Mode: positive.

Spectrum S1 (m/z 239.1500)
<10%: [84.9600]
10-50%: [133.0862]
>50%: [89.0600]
Tentatively pentaethylene glycol, OCCOCCOCCOCCOCCO (C10H22O6, [M+H]+). Likely class: Organooxygen compounds. Observed at 49 s.
Assigned peaks: 133.0862 C6H13O3+; 89.0600 C4H9O2+
Chance of each structure for C10H22O6 [M+H]+: pentaethylene glycol, OCCOCCOCCOCCOCCO 58%; something else 42%

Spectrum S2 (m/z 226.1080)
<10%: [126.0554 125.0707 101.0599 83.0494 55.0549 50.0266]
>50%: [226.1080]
Composition C11H16NO4+; not identified further. This scan alone may not settle the call. Observed at 52 s.
Assigned peaks: 226.1080 C11H16NO4+ (precursor); 126.0554 C6H8NO2+; 101.0599 C5H9O2+; 83.0494 C5H7O+; 55.0549 C4H7+
Chance of each structure for C11H15NO4 [M+H]+: 5-(3-hydroxy-2-methyl-4-oxo-1-pyridinyl)pentanoic acid, Cc1c(O)c(=O)ccn1CCCCC(=O)O 12%; Cc1c(O)c(=O)ccn1C1CCC(CO)O1 3%; something else 85%

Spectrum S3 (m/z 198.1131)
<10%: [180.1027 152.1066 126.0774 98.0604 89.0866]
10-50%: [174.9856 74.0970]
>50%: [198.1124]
Tentative composition C10H16NO3+. Observed at 62 s.

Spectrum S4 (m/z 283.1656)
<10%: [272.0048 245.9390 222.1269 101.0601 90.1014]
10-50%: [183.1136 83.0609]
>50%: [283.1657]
Tentative composition C14H23N2O4+. Observed at 61 s.
Assigned peaks: 283.1657 C14H23N2O4+ (precursor); 183.1136 C9H15N2O2+; 101.0601 C5H9O2+; 83.0609 C4H7N2+
Chance of each structure for C14H23N2O4 [M]+: Cc1n(CCCCC(=O)O)cc[n+]1CCCCC(=O)O (in silico) 16%; something else 84%

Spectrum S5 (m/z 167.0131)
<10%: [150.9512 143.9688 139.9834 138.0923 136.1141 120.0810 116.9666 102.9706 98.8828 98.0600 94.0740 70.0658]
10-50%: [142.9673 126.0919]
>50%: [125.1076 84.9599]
Likely inorganic or metal-containing ion. Observed at 40 s.

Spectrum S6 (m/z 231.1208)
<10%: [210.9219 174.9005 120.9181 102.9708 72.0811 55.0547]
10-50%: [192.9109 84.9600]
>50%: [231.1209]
Likely inorganic or metal-containing ion. Observed at 56 s.

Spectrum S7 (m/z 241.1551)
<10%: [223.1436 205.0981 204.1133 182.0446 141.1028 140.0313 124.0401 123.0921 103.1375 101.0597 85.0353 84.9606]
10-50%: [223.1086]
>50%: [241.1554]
Ion C12H21N2O3+, likely [M+H]+ of C12H20N2O3; structure open. Observed at 41 s.

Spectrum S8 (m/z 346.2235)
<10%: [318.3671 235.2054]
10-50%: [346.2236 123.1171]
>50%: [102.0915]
Tentative composition C17H32NO6+. This scan alone may not settle the call. Observed at 58 s.
Assigned peaks: 346.2236 C17H32NO6+ (precursor); 235.2054 C16H27O+; 123.1171 C9H15+; 102.0915 C5H12NO+

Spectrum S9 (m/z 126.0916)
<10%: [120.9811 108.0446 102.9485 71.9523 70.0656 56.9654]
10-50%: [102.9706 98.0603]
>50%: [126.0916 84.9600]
Tentative composition C7H12NO+. Observed at 41 s.

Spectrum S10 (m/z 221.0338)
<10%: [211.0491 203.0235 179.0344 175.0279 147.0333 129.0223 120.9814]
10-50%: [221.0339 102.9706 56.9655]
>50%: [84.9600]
Probably not a sample metabolite as such: calcium adduct ion, CaC6H13O6+. Observed at 44 s.

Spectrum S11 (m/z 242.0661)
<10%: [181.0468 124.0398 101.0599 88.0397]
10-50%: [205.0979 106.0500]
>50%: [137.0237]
Tentatively N-(2,3-Dihydroxybenzoyl)-serine, O=C(NC(CO)C(=O)O)c1cccc(O)c1O (C10H11NO6, [M+H]+). Likely class: Carboxylic acids and derivatives. Observed at 51 s.
Assigned peaks: 137.0237 C7H5O3+; 124.0398 C6H6NO2+; 106.0500 C3H8NO3+; 101.0599 C5H9O2+; 88.0397 C3H6NO2+
Chance of each structure for C10H11NO6 [M+H]+: N-(2,3-Dihydroxybenzoyl)-serine, O=C(NC(CO)C(=O)O)c1cccc(O)c1O 51%; 2-[(2,4-dihydroxybenzoyl)amino]-3-hydroxypropanoic acid, O=C(NC(CO)C(=O)O)c1ccc(O)cc1O 14%; 2-[(2,6-dihydroxybenzoyl)amino]-3-hydroxypropanoic acid, O=C(NC(CO)C(=O)O)c1c(O)cccc1O 7%; something else 28%

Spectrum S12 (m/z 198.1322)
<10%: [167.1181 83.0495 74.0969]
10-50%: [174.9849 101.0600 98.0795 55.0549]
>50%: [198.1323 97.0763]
Composition C10H17N2O2+; not identified further. What was isolated is the M+1 isotope of that ion. Observed at 41 s.

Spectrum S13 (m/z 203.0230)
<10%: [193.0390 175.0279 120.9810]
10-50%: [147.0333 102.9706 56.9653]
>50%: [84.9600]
Probably not a sample metabolite as such: calcium adduct ion, CaC6H11O5+. Observed at 44 s.

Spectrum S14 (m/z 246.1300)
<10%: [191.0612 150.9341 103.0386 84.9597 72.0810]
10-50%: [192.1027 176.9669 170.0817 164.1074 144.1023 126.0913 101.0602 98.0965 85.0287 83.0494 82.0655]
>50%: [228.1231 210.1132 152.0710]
Fragments with one fitting formula: 82.0655 C5H8N+, 72.0810 C4H10N+. Observed at 51 s.

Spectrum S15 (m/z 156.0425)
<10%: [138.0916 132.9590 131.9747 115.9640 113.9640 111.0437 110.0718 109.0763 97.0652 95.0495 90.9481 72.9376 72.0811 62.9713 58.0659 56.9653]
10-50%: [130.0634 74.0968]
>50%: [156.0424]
Tentative composition C8H7NNaO+. Another ion of the same compound would help confirm this. Observed at 44 s.

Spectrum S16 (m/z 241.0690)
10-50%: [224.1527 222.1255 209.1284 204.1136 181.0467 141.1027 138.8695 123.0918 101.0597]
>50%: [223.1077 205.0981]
Tentative composition C9H14NaO6+. This scan alone may not settle the call. Observed at 42 s.

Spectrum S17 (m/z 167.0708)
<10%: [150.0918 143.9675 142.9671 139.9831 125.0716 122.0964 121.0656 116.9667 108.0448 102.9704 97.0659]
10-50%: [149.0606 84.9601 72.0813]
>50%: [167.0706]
Ion C9H11O3+, likely [M+H]+ of C9H10O3; structure open. Observed at 60 s.

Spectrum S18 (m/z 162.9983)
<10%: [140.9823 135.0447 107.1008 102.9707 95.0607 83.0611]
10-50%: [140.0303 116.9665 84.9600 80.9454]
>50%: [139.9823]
Likely inorganic or metal-containing ion. Observed at 40 s.

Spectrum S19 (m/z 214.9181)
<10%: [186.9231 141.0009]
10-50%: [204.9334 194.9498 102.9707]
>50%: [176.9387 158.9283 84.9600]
Likely inorganic or metal-containing ion. Observed at 49 s.

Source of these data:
Organism: Homo sapiens
Acquired on: Q Exactive
Sample metadata: time: 10:00 h; material: saliva; extract: 80% methanol
Dataset: SEED - Saliva Dataset
Tags: saliva, human, SEED
